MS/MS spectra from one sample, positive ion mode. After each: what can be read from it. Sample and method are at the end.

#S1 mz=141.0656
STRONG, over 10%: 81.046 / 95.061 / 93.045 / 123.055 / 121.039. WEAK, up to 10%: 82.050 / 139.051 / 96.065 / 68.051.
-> Tentatively imidazole propionate, O=C(O)CCc1c[nH]cn1 (C6H8N2O2, [M+H]+). Confidence 0.69. RT = 17 s.
Chance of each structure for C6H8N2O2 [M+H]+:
- imidazole propionate, O=C(O)CCc1c[nH]cn1: 69%
- something else: 31%
Assigned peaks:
- 123.055 C6H7N2O+ (H2O lost)
- 95.061 C5H7N2+ (CH2O2 lost)
- 93.045 C5H5N2+ (CH4O2 lost)
- 81.046 C4H5N2+ (C2H4O2 lost)
- 68.051 C4H6N+ (C2H3NO2 lost)

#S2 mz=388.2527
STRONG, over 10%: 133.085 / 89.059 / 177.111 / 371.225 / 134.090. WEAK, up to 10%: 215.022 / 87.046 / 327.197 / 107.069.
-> Likely Octaethylene glycol, OCCOCCOCCOCCOCCOCCOCCOCCO (C16H34O9, [M+NH4]+). Confidence 0.89. RT = 171 s.
Chance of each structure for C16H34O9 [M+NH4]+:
- Octaethylene glycol, OCCOCCOCCOCCOCCOCCOCCOCCO: 89%
- something else: 11%
Assigned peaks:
- 371.225 C16H35O9+ (NH3 lost)
- 177.111 C8H17O4+ (piece *CCOCCOCCOCCO)
- 133.085 C6H13O3+ (piece *CCOCCOCCO)
- 107.069 C4H11O3+ (piece *OCCOCCO)
- 89.059 C4H9O2+ (piece *CCOCCO)
- 87.046 C4H7O2+

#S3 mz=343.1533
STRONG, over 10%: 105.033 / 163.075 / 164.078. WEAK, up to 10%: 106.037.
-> Tentatively Di(propylene glycol) dibenzoate, CC(COCC(C)OC(=O)c1ccccc1)OC(=O)c1ccccc1 (C20H22O5, [M+H]+). Confidence 0.61. RT = 39 s.
Chance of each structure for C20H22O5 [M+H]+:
- Di(propylene glycol) dibenzoate, CC(COCC(C)OC(=O)c1ccccc1)OC(=O)c1ccccc1: 61%
- 2-(2-benzoyloxypropoxy)propyl benzoate, CC(COC(=O)c1ccccc1)OCC(C)OC(=O)c1ccccc1: 11%
- 3-(3-benzoyloxypropoxy)propyl benzoate, O=C(OCCCOCCCOC(=O)c1ccccc1)c1ccccc1: 10%
- 2-(1-benzoyloxypropan-2-yloxy)propyl benzoate, CC(COC(=O)c1ccccc1)OC(C)COC(=O)c1ccccc1: 9%
- something else: 9%
Assigned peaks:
- 163.075 C10H11O2+
- 105.033 C7H5O+

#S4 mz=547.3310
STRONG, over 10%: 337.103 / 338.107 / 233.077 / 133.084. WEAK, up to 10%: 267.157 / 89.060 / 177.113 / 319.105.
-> Ion formula probably C24H51O13+. This scan alone may not settle the call. Some main peaks are unassigned, so the spectrum may be mixed. RT = 201 s

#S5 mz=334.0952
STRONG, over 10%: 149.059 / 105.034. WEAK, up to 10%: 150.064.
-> Tentative formulas, best first: C15H17N3O4P+ (100% of fragment height). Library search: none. RT = 84 s

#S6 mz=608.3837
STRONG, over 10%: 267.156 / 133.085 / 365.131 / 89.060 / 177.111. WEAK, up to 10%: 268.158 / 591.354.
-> Composition C26H58NO14+; not identified further. Some main peaks are unassigned, so the spectrum may be mixed. RT = 204 s

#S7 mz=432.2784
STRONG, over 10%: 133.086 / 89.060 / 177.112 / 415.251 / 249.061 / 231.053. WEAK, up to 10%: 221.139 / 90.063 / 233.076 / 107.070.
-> Likely Nonaethylene glycol, OCCOCCOCCOCCOCCOCCOCCOCCOCCO (C18H38O10, [M+NH4]+). Confidence 0.85. RT = 181 s.
Chance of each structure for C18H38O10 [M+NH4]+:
- Nonaethylene glycol, OCCOCCOCCOCCOCCOCCOCCOCCOCCO: 85%
- something else: 15%
Assigned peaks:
- 415.251 C18H39O10+ (NH3 lost)
- 221.139 C10H21O5+ (piece *CCOCCOCCOCCOCCO)
- 177.112 C8H17O4+ (piece *CCOCCOCCOCCO)
- 133.086 C6H13O3+ (piece *CCOCCOCCO)
- 107.070 C4H11O3+ (piece *OCCOCCO)
- 89.060 C4H9O2+ (piece *CCOCCO)

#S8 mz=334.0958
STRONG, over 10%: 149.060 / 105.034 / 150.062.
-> Formula: undetermined. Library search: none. RT = 73 s

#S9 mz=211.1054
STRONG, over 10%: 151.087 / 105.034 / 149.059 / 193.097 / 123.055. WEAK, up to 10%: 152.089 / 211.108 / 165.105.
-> Ion formula probably C10H15N2O3+. Confidence 0.51. RT = 21 s.
Assigned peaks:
- 211.108 C10H15N2O3+ (precursor)
- 193.097 C10H13N2O2+ (H2O lost)
- 151.087 C8H11N2O+ (C2H4O2 lost)
- 149.059 C9H9O2+ (CH6N2O lost)
- 123.055 C6H7N2O+ (C4H8O2 lost)
- 105.034 C7H5O+

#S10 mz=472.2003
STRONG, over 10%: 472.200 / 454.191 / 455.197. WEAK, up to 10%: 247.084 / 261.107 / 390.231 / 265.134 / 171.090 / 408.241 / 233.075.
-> Precursor loses H2O to 454.191. Tentative formulas, best first: C22H36NO6P2+ (100% of fragment height). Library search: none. RT = 196 s

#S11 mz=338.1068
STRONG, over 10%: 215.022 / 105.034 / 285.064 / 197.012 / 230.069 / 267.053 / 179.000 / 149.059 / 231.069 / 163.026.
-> Ion formula probably C18H18NaO5+. The selected precursor is its M+1 isotope peak. RT = 228 s

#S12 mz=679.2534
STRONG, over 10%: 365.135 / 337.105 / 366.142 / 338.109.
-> Tentative formulas, best first: C40H39O10+ (100% of fragment height). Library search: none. RT = 38 s

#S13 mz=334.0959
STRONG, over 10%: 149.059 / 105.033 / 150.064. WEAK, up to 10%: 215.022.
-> Tentative formulas, best first: C15H17N3O4P+ (100% of fragment height). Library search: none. RT = 156 s

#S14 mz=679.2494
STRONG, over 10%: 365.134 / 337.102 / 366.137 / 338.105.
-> Ion formula probably C38H40NaO10+. This ion alone may not settle the call. Confidence 0.85. RT = 203 s

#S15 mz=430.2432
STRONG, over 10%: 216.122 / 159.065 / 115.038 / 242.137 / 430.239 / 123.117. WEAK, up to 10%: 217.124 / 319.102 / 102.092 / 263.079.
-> Likely COC(=O)CCC(=O)OCCN1C(C)(C)CC(OC(=O)CCC(=O)OC)CC1(C)C (C21H35NO8, [M+H]+). Confidence 0.77. RT = 207 s.
Chance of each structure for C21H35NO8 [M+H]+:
- COC(=O)CCC(=O)OCCN1C(C)(C)CC(OC(=O)CCC(=O)OC)CC1(C)C: 77%
- something else: 23%
Assigned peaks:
- 430.239 C21H36NO8+ (precursor)
- 263.079 C10H15O8+
- 242.137 C12H20NO4+
- 216.122 C10H18NO4+
- 159.065 C7H11O4+ (piece *CCOC(=O)CCC(=O)OC)
- 123.117 C9H15+
- 115.038 C5H7O3+ (piece *C(=O)CCC(=O)OC)
- 102.092 C5H12NO+

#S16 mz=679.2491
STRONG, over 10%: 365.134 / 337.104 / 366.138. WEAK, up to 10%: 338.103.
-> Tentative formulas, best first: C29H43O18+ (100% of fragment height). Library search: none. RT = 167 s

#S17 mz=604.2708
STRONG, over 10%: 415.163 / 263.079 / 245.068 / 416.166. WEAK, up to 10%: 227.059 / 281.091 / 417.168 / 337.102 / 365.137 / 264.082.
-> Ion formula probably C30H39N5NaO7+. This ion alone may not settle the call. Confidence 0.65. RT = 216 s

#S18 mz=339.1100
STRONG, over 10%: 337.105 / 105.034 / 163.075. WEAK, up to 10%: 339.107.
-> Tentatively Diethylene glycol dibenzoate, O=C(OCCOCCOC(=O)c1ccccc1)c1ccccc1 (C18H18O5, [M+Na]+). The selected precursor is its M+2 isotope peak. Confidence 0.64. RT = 47 s

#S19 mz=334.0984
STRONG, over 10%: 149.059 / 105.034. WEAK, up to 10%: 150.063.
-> Formula: undetermined. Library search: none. RT = 9 s

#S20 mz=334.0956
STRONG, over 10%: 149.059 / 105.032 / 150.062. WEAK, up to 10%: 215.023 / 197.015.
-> Formula: undetermined. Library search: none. RT = 165 s

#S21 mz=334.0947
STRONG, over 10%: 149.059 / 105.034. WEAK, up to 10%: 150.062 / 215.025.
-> Tentative formulas, best first: C15H17N3O4P+ (100% of fragment height). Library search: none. RT = 120 s

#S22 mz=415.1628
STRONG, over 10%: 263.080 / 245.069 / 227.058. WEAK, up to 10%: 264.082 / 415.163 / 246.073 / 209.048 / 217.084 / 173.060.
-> Ion formula probably C19H27O10+. May be an in-source fragment. Confidence 0.64. RT = 214 s.
Assigned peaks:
- 415.163 C19H27O10+ (precursor)
- 263.080 C10H15O8+
- 227.058 C10H11O6+
- 217.084 C13H13O3+
- 173.060 C11H9O2+

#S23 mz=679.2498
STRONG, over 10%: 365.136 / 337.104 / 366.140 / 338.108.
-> Tentative formulas, best first: C29H43O18+ (100% of fragment height). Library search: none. RT = 70 s

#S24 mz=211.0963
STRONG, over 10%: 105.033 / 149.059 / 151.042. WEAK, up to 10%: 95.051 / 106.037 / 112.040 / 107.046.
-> Likely 2-(2-Hydroxyethoxy)ethyl benzoate, O=C(OCCOCCO)c1ccccc1 (C11H14O4, [M+H]+). Likely class: Benzene and substituted derivatives. Confidence 0.74. RT = 53 s.
Chance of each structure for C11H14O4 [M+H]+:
- 2-(2-Hydroxyethoxy)ethyl benzoate, O=C(OCCOCCO)c1ccccc1: 74%
- something else: 26%
Assigned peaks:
- 149.059 C9H9O2+ (piece *CCOC(=O)c1ccccc1)
- 105.033 C7H5O+ benzoyl
- 95.051 C6H7O+

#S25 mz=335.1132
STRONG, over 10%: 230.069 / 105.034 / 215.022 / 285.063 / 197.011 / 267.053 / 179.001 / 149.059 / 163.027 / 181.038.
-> Reads as metal adduct ion. Confidence 0.52. RT = 222 s

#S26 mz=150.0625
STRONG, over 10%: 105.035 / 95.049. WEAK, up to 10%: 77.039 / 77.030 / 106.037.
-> Composition C9H9O2+; not identified further. The selected precursor is its M+1 isotope peak. Confidence 0.96. RT = 162 s

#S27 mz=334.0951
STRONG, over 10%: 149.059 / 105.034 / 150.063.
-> Formula: undetermined. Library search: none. RT = 70 s

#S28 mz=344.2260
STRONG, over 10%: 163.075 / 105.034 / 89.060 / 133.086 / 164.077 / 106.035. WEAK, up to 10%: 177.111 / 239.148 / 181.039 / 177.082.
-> Likely heptaethylene glycol, OCCOCCOCCOCCOCCOCCOCCO (C14H30O8, [M+NH4]+). Confidence 0.88. RT = 159 s.
Chance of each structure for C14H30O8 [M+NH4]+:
- heptaethylene glycol, OCCOCCOCCOCCOCCOCCOCCO: 88%
- something else: 12%
Assigned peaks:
- 239.148 C10H23O6+ (piece *OCCOCCOCCOCCOCCO)
- 177.111 C8H17O4+ (piece *CCOCCOCCOCCO)
- 163.075 C10H11O2+
- 133.086 C6H13O3+ (piece *CCOCCOCCO)
- 105.034 C7H5O+
- 89.060 C4H9O2+ (piece *CCOCCO)

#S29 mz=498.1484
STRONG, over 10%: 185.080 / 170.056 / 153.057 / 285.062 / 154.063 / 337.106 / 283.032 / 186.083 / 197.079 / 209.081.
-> Ion formula probably C19H29N3NaO9S+. This ion alone may not settle the call. Confidence 0.87. RT = 154 s

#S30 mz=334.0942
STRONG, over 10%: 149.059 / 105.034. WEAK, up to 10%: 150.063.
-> Formula: undetermined. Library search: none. RT = 77 s

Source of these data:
Organism or sample type: Homo sapiens
Acquired on: maXis
Preparation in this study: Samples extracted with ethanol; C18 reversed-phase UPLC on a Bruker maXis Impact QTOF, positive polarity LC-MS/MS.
Material: skin swab
Method: C18 RP-UPLC maXis Impact positive mode
Clinical group: healthy late preterm infant
